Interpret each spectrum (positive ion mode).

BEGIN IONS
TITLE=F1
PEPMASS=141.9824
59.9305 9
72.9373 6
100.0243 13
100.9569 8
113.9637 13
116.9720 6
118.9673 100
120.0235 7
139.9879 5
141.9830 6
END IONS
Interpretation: Likely inorganic or metal-containing ion. Retention time: 782 s.

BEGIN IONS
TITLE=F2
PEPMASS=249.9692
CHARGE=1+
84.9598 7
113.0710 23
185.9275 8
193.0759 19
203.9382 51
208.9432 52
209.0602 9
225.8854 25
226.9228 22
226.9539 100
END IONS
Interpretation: Likely inorganic or metal-containing ion. Retention time: 784 s.

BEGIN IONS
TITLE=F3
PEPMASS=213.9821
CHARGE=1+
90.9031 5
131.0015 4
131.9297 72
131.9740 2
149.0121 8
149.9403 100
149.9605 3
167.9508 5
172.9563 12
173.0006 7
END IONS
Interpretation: Likely inorganic or metal-containing ion. Retention time: 784 s.

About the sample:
Sample origin: Gorilla gorilla
Instrument: Q Exactive
Sample: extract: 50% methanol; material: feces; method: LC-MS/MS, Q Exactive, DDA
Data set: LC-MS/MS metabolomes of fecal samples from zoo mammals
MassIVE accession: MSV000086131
